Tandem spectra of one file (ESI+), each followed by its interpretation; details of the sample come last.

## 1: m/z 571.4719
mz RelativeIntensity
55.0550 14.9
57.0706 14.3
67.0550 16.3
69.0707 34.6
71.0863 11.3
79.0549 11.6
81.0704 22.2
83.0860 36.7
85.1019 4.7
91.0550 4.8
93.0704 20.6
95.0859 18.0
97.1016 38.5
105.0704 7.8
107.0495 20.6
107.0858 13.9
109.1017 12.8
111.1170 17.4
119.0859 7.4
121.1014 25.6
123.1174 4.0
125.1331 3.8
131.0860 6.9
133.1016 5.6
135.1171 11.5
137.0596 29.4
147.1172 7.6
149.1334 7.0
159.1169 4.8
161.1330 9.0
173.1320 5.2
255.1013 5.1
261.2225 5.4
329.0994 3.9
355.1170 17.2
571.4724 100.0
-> Tentative composition C37H63O4+. RT = 430 s.
Fragment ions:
m/z 55.0550 C4H7+
m/z 57.0706 C4H9+
m/z 67.0550 C5H7+
m/z 69.0707 C5H9+
m/z 71.0863 C5H11+
m/z 79.0549 C6H7+
m/z 81.0704 C6H9+
m/z 83.0860 C6H11+
m/z 85.1019 C6H13+
m/z 91.0550 C7H7+
m/z 93.0704 C7H9+
m/z 95.0859 C7H11+
m/z 97.1016 C7H13+
m/z 105.0704 C8H9+
m/z 107.0495 C7H7O+
m/z 107.0858 C8H11+
m/z 109.1017 C8H13+
m/z 111.1170 C8H15+
m/z 119.0859 C9H11+
m/z 121.1014 C9H13+
m/z 123.1174 C9H15+
m/z 125.1331 C9H17+
m/z 131.0860 C10H11+
m/z 133.1016 C10H13+
m/z 135.1171 C10H15+
m/z 137.0596 C8H9O2+
m/z 147.1172 C11H15+
m/z 149.1334 C11H17+
m/z 159.1169 C12H15+
m/z 161.1330 C12H17+
m/z 173.1320 C13H17+
m/z 571.4724 C37H63O4+ precursor

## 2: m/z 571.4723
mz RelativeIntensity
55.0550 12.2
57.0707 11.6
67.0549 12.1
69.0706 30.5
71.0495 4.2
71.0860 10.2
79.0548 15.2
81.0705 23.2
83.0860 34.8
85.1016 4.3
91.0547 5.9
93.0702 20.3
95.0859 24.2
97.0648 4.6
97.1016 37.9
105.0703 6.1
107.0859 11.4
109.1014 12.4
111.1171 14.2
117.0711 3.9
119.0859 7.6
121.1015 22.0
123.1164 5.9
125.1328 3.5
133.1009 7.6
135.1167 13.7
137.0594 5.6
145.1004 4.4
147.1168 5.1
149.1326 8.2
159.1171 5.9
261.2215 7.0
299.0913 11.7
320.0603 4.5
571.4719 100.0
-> Tentative composition C37H63O4+. RT = 422 s.
Fragment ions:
m/z 55.0550 C4H7+
m/z 57.0707 C4H9+
m/z 67.0549 C5H7+
m/z 69.0706 C5H9+
m/z 71.0495 C4H7O+
m/z 71.0860 C5H11+
m/z 79.0548 C6H7+
m/z 81.0705 C6H9+
m/z 83.0860 C6H11+
m/z 85.1016 C6H13+
m/z 91.0547 C7H7+
m/z 93.0702 C7H9+
m/z 95.0859 C7H11+
m/z 97.0648 C6H9O+
m/z 97.1016 C7H13+
m/z 105.0703 C8H9+
m/z 107.0859 C8H11+
m/z 109.1014 C8H13+
m/z 111.1171 C8H15+
m/z 119.0859 C9H11+
m/z 121.1015 C9H13+
m/z 123.1164 C9H15+
m/z 125.1328 C9H17+
m/z 133.1009 C10H13+
m/z 135.1167 C10H15+
m/z 137.0594 C8H9O2+
m/z 145.1004 C11H13+
m/z 147.1168 C11H15+
m/z 149.1326 C11H17+
m/z 159.1171 C12H15+
m/z 261.2215 C18H29O+
m/z 571.4719 C37H63O4+ precursor

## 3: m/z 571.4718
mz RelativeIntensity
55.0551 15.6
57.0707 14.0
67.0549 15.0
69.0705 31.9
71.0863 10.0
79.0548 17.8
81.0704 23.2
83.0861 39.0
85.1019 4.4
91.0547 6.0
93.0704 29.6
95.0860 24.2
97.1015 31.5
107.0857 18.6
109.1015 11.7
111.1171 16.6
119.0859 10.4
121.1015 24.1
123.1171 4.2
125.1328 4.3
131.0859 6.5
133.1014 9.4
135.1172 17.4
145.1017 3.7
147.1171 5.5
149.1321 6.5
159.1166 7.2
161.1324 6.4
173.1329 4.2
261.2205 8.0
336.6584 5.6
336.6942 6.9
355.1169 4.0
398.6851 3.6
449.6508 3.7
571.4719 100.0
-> Tentative composition C37H63O4+. RT = 428 s.
Fragment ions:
m/z 55.0551 C4H7+
m/z 57.0707 C4H9+
m/z 67.0549 C5H7+
m/z 69.0705 C5H9+
m/z 71.0863 C5H11+
m/z 79.0548 C6H7+
m/z 81.0704 C6H9+
m/z 83.0861 C6H11+
m/z 85.1019 C6H13+
m/z 91.0547 C7H7+
m/z 93.0704 C7H9+
m/z 95.0860 C7H11+
m/z 97.1015 C7H13+
m/z 107.0857 C8H11+
m/z 109.1015 C8H13+
m/z 111.1171 C8H15+
m/z 119.0859 C9H11+
m/z 121.1015 C9H13+
m/z 123.1171 C9H15+
m/z 125.1328 C9H17+
m/z 131.0859 C10H11+
m/z 133.1014 C10H13+
m/z 135.1172 C10H15+
m/z 145.1017 C11H13+
m/z 147.1171 C11H15+
m/z 149.1321 C11H17+
m/z 159.1166 C12H15+
m/z 161.1324 C12H17+
m/z 173.1329 C13H17+
m/z 261.2205 C18H29O+
m/z 571.4719 C37H63O4+ precursor

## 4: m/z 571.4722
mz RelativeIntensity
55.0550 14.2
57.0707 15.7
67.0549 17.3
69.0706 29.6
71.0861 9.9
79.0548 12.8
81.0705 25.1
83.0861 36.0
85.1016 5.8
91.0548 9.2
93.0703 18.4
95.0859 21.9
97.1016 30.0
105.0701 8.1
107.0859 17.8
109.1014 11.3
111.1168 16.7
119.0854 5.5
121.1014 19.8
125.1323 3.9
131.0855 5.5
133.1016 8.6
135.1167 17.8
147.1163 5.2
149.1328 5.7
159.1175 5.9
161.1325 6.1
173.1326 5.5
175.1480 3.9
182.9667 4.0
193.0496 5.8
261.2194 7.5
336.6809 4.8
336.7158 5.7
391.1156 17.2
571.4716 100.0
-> Tentative composition C37H63O4+. RT = 425 s.
Fragment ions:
m/z 55.0550 C4H7+
m/z 57.0707 C4H9+
m/z 67.0549 C5H7+
m/z 69.0706 C5H9+
m/z 71.0861 C5H11+
m/z 79.0548 C6H7+
m/z 81.0705 C6H9+
m/z 83.0861 C6H11+
m/z 85.1016 C6H13+
m/z 91.0548 C7H7+
m/z 93.0703 C7H9+
m/z 95.0859 C7H11+
m/z 97.1016 C7H13+
m/z 105.0701 C8H9+
m/z 107.0859 C8H11+
m/z 109.1014 C8H13+
m/z 111.1168 C8H15+
m/z 119.0854 C9H11+
m/z 121.1014 C9H13+
m/z 125.1323 C9H17+
m/z 131.0855 C10H11+
m/z 133.1016 C10H13+
m/z 135.1167 C10H15+
m/z 147.1163 C11H15+
m/z 149.1328 C11H17+
m/z 159.1175 C12H15+
m/z 161.1325 C12H17+
m/z 173.1326 C13H17+
m/z 175.1480 C13H19+
m/z 193.0496 C10H9O4+
m/z 571.4716 C37H63O4+ precursor

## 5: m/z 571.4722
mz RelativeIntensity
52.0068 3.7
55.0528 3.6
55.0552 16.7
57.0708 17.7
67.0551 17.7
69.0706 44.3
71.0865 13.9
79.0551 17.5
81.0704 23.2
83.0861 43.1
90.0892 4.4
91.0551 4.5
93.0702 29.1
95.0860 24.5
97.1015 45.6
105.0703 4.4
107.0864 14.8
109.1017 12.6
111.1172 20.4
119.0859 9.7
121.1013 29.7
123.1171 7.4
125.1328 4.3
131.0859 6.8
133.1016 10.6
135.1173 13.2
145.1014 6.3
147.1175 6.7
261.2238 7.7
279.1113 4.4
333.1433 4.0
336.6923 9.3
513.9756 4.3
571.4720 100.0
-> Tentative composition C37H63O4+. RT = 421 s.
Fragment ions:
m/z 55.0552 C4H7+
m/z 57.0708 C4H9+
m/z 67.0551 C5H7+
m/z 69.0706 C5H9+
m/z 71.0865 C5H11+
m/z 79.0551 C6H7+
m/z 81.0704 C6H9+
m/z 83.0861 C6H11+
m/z 91.0551 C7H7+
m/z 93.0702 C7H9+
m/z 95.0860 C7H11+
m/z 97.1015 C7H13+
m/z 105.0703 C8H9+
m/z 107.0864 C8H11+
m/z 109.1017 C8H13+
m/z 111.1172 C8H15+
m/z 119.0859 C9H11+
m/z 121.1013 C9H13+
m/z 123.1171 C9H15+
m/z 125.1328 C9H17+
m/z 131.0859 C10H11+
m/z 133.1016 C10H13+
m/z 135.1173 C10H15+
m/z 145.1014 C11H13+
m/z 147.1175 C11H15+
m/z 571.4720 C37H63O4+ precursor

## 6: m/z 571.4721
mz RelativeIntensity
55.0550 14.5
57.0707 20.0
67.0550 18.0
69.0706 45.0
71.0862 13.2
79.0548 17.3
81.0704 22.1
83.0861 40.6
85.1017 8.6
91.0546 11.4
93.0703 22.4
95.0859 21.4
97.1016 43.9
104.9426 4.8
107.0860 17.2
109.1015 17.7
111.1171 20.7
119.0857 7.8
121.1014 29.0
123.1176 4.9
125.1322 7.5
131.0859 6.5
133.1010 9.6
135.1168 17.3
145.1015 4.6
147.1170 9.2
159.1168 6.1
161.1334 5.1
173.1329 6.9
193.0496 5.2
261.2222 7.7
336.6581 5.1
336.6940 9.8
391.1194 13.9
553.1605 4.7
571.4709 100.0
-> Tentative composition C37H63O4+. RT = 426 s.
Fragment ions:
m/z 55.0550 C4H7+
m/z 57.0707 C4H9+
m/z 67.0550 C5H7+
m/z 69.0706 C5H9+
m/z 71.0862 C5H11+
m/z 79.0548 C6H7+
m/z 81.0704 C6H9+
m/z 83.0861 C6H11+
m/z 85.1017 C6H13+
m/z 91.0546 C7H7+
m/z 93.0703 C7H9+
m/z 95.0859 C7H11+
m/z 97.1016 C7H13+
m/z 107.0860 C8H11+
m/z 109.1015 C8H13+
m/z 111.1171 C8H15+
m/z 119.0857 C9H11+
m/z 121.1014 C9H13+
m/z 123.1176 C9H15+
m/z 125.1322 C9H17+
m/z 131.0859 C10H11+
m/z 133.1010 C10H13+
m/z 135.1168 C10H15+
m/z 145.1015 C11H13+
m/z 147.1170 C11H15+
m/z 159.1168 C12H15+
m/z 161.1334 C12H17+
m/z 173.1329 C13H17+
m/z 193.0496 C10H9O4+
m/z 261.2222 C18H29O+
m/z 571.4709 C37H63O4+ precursor

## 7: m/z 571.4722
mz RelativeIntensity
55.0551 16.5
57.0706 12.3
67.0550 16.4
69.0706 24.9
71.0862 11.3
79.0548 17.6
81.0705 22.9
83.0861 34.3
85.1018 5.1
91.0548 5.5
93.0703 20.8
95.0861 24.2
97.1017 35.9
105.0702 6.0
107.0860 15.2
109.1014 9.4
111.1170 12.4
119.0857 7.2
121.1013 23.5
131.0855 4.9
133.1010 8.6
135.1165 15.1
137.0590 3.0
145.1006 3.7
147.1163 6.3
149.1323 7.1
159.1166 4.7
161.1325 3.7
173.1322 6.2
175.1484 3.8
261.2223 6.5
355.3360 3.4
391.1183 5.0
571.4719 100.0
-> Tentative composition C37H63O4+. RT = 424 s.
Fragment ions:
m/z 55.0551 C4H7+
m/z 57.0706 C4H9+
m/z 67.0550 C5H7+
m/z 69.0706 C5H9+
m/z 71.0862 C5H11+
m/z 79.0548 C6H7+
m/z 81.0705 C6H9+
m/z 83.0861 C6H11+
m/z 85.1018 C6H13+
m/z 91.0548 C7H7+
m/z 93.0703 C7H9+
m/z 95.0861 C7H11+
m/z 97.1017 C7H13+
m/z 105.0702 C8H9+
m/z 107.0860 C8H11+
m/z 109.1014 C8H13+
m/z 111.1170 C8H15+
m/z 119.0857 C9H11+
m/z 121.1013 C9H13+
m/z 131.0855 C10H11+
m/z 133.1010 C10H13+
m/z 135.1165 C10H15+
m/z 137.0590 C8H9O2+
m/z 145.1006 C11H13+
m/z 147.1163 C11H15+
m/z 149.1323 C11H17+
m/z 159.1166 C12H15+
m/z 161.1325 C12H17+
m/z 173.1322 C13H17+
m/z 175.1484 C13H19+
m/z 261.2223 C18H29O+
m/z 355.3360 C26H43+
m/z 571.4719 C37H63O4+ precursor

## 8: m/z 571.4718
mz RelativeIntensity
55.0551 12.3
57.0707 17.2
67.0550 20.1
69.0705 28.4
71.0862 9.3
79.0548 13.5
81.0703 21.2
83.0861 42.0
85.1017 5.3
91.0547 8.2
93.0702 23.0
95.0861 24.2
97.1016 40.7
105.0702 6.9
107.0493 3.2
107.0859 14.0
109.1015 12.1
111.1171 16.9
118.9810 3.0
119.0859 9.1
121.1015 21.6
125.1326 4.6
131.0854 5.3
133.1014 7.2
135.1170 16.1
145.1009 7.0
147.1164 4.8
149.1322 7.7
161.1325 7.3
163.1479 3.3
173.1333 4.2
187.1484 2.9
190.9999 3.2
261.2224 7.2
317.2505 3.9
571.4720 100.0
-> Tentative composition C37H63O4+. RT = 431 s.
Fragment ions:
m/z 55.0551 C4H7+
m/z 57.0707 C4H9+
m/z 67.0550 C5H7+
m/z 69.0705 C5H9+
m/z 71.0862 C5H11+
m/z 79.0548 C6H7+
m/z 81.0703 C6H9+
m/z 83.0861 C6H11+
m/z 85.1017 C6H13+
m/z 91.0547 C7H7+
m/z 93.0702 C7H9+
m/z 95.0861 C7H11+
m/z 97.1016 C7H13+
m/z 105.0702 C8H9+
m/z 107.0493 C7H7O+
m/z 107.0859 C8H11+
m/z 109.1015 C8H13+
m/z 111.1171 C8H15+
m/z 119.0859 C9H11+
m/z 121.1015 C9H13+
m/z 125.1326 C9H17+
m/z 131.0854 C10H11+
m/z 133.1014 C10H13+
m/z 135.1170 C10H15+
m/z 145.1009 C11H13+
m/z 147.1164 C11H15+
m/z 149.1322 C11H17+
m/z 161.1325 C12H17+
m/z 163.1479 C12H19+
m/z 173.1333 C13H17+
m/z 187.1484 C14H19+
m/z 571.4720 C37H63O4+ precursor

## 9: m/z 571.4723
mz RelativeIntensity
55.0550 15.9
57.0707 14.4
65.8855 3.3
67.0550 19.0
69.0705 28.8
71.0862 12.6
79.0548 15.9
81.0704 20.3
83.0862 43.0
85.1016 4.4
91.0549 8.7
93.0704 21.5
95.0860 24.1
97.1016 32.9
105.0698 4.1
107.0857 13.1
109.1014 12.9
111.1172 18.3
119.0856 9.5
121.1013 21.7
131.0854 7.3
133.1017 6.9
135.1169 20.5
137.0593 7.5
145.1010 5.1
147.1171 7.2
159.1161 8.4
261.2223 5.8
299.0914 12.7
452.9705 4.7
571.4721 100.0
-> Tentative composition C37H63O4+. RT = 423 s.
Fragment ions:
m/z 55.0550 C4H7+
m/z 57.0707 C4H9+
m/z 67.0550 C5H7+
m/z 69.0705 C5H9+
m/z 71.0862 C5H11+
m/z 79.0548 C6H7+
m/z 81.0704 C6H9+
m/z 83.0862 C6H11+
m/z 85.1016 C6H13+
m/z 91.0549 C7H7+
m/z 93.0704 C7H9+
m/z 95.0860 C7H11+
m/z 97.1016 C7H13+
m/z 105.0698 C8H9+
m/z 107.0857 C8H11+
m/z 109.1014 C8H13+
m/z 111.1172 C8H15+
m/z 119.0856 C9H11+
m/z 121.1013 C9H13+
m/z 131.0854 C10H11+
m/z 133.1017 C10H13+
m/z 135.1169 C10H15+
m/z 137.0593 C8H9O2+
m/z 145.1010 C11H13+
m/z 147.1171 C11H15+
m/z 159.1161 C12H15+
m/z 571.4721 C37H63O4+ precursor

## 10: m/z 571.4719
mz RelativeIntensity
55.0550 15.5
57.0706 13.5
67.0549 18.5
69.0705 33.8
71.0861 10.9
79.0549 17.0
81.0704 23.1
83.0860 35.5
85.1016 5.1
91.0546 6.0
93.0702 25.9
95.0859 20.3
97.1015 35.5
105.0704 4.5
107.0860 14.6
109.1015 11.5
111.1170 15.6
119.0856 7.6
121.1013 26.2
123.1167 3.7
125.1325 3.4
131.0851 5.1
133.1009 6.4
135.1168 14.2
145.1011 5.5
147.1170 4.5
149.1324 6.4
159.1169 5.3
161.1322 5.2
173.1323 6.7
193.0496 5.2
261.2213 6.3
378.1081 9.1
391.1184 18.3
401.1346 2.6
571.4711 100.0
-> Tentative composition C37H63O4+. RT = 432 s.
Fragment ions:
m/z 55.0550 C4H7+
m/z 57.0706 C4H9+
m/z 67.0549 C5H7+
m/z 69.0705 C5H9+
m/z 71.0861 C5H11+
m/z 79.0549 C6H7+
m/z 81.0704 C6H9+
m/z 83.0860 C6H11+
m/z 85.1016 C6H13+
m/z 91.0546 C7H7+
m/z 93.0702 C7H9+
m/z 95.0859 C7H11+
m/z 97.1015 C7H13+
m/z 105.0704 C8H9+
m/z 107.0860 C8H11+
m/z 109.1015 C8H13+
m/z 111.1170 C8H15+
m/z 119.0856 C9H11+
m/z 121.1013 C9H13+
m/z 123.1167 C9H15+
m/z 125.1325 C9H17+
m/z 131.0851 C10H11+
m/z 133.1009 C10H13+
m/z 135.1168 C10H15+
m/z 145.1011 C11H13+
m/z 147.1170 C11H15+
m/z 149.1324 C11H17+
m/z 159.1169 C12H15+
m/z 161.1322 C12H17+
m/z 173.1323 C13H17+
m/z 193.0496 C10H9O4+
m/z 261.2213 C18H29O+
m/z 571.4711 C37H63O4+ precursor

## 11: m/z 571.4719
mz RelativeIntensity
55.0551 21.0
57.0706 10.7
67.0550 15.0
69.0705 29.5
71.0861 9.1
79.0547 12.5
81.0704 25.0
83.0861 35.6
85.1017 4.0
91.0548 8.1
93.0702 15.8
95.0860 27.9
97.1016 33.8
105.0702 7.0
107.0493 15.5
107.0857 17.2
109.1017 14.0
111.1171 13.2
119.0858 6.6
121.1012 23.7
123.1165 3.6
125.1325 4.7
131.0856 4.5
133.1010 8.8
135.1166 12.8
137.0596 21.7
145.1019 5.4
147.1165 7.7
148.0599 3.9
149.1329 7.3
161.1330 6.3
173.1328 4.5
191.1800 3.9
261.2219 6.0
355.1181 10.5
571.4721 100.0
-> Tentative composition C37H63O4+. RT = 429 s.
Fragment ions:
m/z 55.0551 C4H7+
m/z 57.0706 C4H9+
m/z 67.0550 C5H7+
m/z 69.0705 C5H9+
m/z 71.0861 C5H11+
m/z 79.0547 C6H7+
m/z 81.0704 C6H9+
m/z 83.0861 C6H11+
m/z 85.1017 C6H13+
m/z 91.0548 C7H7+
m/z 93.0702 C7H9+
m/z 95.0860 C7H11+
m/z 97.1016 C7H13+
m/z 105.0702 C8H9+
m/z 107.0493 C7H7O+
m/z 107.0857 C8H11+
m/z 109.1017 C8H13+
m/z 111.1171 C8H15+
m/z 119.0858 C9H11+
m/z 121.1012 C9H13+
m/z 123.1165 C9H15+
m/z 125.1325 C9H17+
m/z 131.0856 C10H11+
m/z 133.1010 C10H13+
m/z 135.1166 C10H15+
m/z 137.0596 C8H9O2+
m/z 145.1019 C11H13+
m/z 147.1165 C11H15+
m/z 149.1329 C11H17+
m/z 161.1330 C12H17+
m/z 173.1328 C13H17+
m/z 191.1800 C14H23+
m/z 261.2219 C18H29O+
m/z 571.4721 C37H63O4+ precursor

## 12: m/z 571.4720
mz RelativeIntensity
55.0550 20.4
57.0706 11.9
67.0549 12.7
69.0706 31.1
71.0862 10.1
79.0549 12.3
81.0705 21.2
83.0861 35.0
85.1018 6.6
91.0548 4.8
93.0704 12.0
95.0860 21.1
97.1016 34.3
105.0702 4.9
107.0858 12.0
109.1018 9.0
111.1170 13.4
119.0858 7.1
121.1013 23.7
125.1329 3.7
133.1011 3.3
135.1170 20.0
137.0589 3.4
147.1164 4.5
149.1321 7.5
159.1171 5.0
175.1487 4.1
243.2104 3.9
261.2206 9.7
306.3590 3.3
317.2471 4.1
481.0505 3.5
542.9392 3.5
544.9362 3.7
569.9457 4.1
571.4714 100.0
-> Tentative composition C37H63O4+. RT = 427 s.
Fragment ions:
m/z 55.0550 C4H7+
m/z 57.0706 C4H9+
m/z 67.0549 C5H7+
m/z 69.0706 C5H9+
m/z 71.0862 C5H11+
m/z 79.0549 C6H7+
m/z 81.0705 C6H9+
m/z 83.0861 C6H11+
m/z 85.1018 C6H13+
m/z 91.0548 C7H7+
m/z 93.0704 C7H9+
m/z 95.0860 C7H11+
m/z 97.1016 C7H13+
m/z 105.0702 C8H9+
m/z 107.0858 C8H11+
m/z 109.1018 C8H13+
m/z 111.1170 C8H15+
m/z 119.0858 C9H11+
m/z 121.1013 C9H13+
m/z 125.1329 C9H17+
m/z 133.1011 C10H13+
m/z 135.1170 C10H15+
m/z 137.0589 C8H9O2+
m/z 147.1164 C11H15+
m/z 149.1321 C11H17+
m/z 159.1171 C12H15+
m/z 175.1487 C13H19+
m/z 243.2104 C18H27+
m/z 261.2206 C18H29O+
m/z 317.2471 C21H33O2+
m/z 571.4714 C37H63O4+ precursor

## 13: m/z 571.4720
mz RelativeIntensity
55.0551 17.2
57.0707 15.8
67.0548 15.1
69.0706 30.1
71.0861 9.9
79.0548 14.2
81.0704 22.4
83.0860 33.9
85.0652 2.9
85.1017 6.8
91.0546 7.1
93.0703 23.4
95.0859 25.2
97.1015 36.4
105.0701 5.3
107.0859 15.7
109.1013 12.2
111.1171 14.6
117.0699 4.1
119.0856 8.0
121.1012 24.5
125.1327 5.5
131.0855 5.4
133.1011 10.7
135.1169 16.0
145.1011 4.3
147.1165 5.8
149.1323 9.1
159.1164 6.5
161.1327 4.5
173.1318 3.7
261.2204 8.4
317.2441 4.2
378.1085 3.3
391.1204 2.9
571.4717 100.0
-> Tentative composition C37H63O4+. RT = 432 s.
Fragment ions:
m/z 55.0551 C4H7+
m/z 57.0707 C4H9+
m/z 67.0548 C5H7+
m/z 69.0706 C5H9+
m/z 71.0861 C5H11+
m/z 79.0548 C6H7+
m/z 81.0704 C6H9+
m/z 83.0860 C6H11+
m/z 85.0652 C5H9O+
m/z 85.1017 C6H13+
m/z 91.0546 C7H7+
m/z 93.0703 C7H9+
m/z 95.0859 C7H11+
m/z 97.1015 C7H13+
m/z 105.0701 C8H9+
m/z 107.0859 C8H11+
m/z 109.1013 C8H13+
m/z 111.1171 C8H15+
m/z 117.0699 C9H9+
m/z 119.0856 C9H11+
m/z 121.1012 C9H13+
m/z 125.1327 C9H17+
m/z 131.0855 C10H11+
m/z 133.1011 C10H13+
m/z 135.1169 C10H15+
m/z 145.1011 C11H13+
m/z 147.1165 C11H15+
m/z 149.1323 C11H17+
m/z 159.1164 C12H15+
m/z 161.1327 C12H17+
m/z 173.1318 C13H17+
m/z 261.2204 C18H29O+
m/z 571.4717 C37H63O4+ precursor

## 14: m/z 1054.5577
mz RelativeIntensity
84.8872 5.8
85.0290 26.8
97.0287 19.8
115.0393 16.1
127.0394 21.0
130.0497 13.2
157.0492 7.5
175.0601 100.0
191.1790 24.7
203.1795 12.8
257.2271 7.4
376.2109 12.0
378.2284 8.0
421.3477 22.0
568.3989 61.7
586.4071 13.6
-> Likely formula C53H80O20 ([M+NH4]+, ion C53H84NO20+). A better scan would help confirm this. (p = 0.71). RT = 427 s.
Fragment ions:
m/z 85.0290 C4H5O2+
m/z 97.0287 C5H5O2+
m/z 115.0393 C5H7O3+
m/z 127.0394 C6H7O3+
m/z 157.0492 C7H9O4+
m/z 175.0601 C7H11O5+
m/z 191.1790 C14H23+
m/z 203.1795 C15H23+
m/z 257.2271 C19H29+
m/z 376.2109 C21H30NO5+
m/z 378.2284 C21H32NO5+
m/z 421.3477 C30H45O+
m/z 586.4071 C32H58O9+•

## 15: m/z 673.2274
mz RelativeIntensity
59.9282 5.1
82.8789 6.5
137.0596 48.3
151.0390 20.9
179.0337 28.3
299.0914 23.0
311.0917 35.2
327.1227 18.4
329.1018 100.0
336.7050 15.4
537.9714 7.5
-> By mass alone: 137.0596 C8H9O2+. Candidate ion formulas, none certain: C37H37O12+, score 0.14. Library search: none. RT = 432 s

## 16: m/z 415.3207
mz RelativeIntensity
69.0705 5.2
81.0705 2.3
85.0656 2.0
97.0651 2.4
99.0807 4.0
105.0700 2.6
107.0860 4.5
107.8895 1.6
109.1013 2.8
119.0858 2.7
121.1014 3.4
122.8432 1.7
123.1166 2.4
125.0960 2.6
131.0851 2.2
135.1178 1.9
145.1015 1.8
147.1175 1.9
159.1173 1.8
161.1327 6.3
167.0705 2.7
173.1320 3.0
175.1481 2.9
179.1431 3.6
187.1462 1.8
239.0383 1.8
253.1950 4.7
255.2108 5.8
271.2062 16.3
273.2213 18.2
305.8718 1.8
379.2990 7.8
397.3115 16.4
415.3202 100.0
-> Likely formula C27H42O3 ([M+H]+, ion C27H43O3+). (p = 0.71). RT = 426 s.
Fragment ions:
m/z 69.0705 C5H9+
m/z 81.0705 C6H9+
m/z 85.0656 C5H9O+
m/z 97.0651 C6H9O+
m/z 99.0807 C6H11O+
m/z 105.0700 C8H9+
m/z 107.0860 C8H11+
m/z 109.1013 C8H13+
m/z 119.0858 C9H11+
m/z 121.1014 C9H13+
m/z 123.1166 C9H15+
m/z 125.0960 C8H13O+
m/z 131.0851 C10H11+
m/z 135.1178 C10H15+
m/z 145.1015 C11H13+
m/z 147.1175 C11H15+
m/z 159.1173 C12H15+
m/z 161.1327 C12H17+
m/z 167.0705 C9H11O3+
m/z 173.1320 C13H17+
m/z 175.1481 C13H19+
m/z 179.1431 C12H19O+
m/z 253.1950 C19H25+
m/z 255.2108 C19H27+
m/z 271.2062 C19H27O+
m/z 273.2213 C19H29O+
m/z 379.2990 C27H39O+ loss of 2 H2O
m/z 415.3202 C27H43O3+ precursor
Chance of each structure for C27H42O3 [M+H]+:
Smilagenone, CC1CCC2(OC1)OC1CC3C4CCC5CC(=O)CCC5(C)C4CCC3(C)C1C2C (0.25)
CC1COC23OC4CC5C6CCC7CC(O)CCC7(C)C6CCC5(C)C4C2(C)C3C1 (0.06)
CC1CCC2(OC1)OC1C(=O)C3C4CCC5CCCCC5(C)C4CCC3(C)C1C2C (0.05)
none of these (0.64)

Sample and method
Species: Agave tequilana
Mass spectrometer: Orbitrap Fusion
Study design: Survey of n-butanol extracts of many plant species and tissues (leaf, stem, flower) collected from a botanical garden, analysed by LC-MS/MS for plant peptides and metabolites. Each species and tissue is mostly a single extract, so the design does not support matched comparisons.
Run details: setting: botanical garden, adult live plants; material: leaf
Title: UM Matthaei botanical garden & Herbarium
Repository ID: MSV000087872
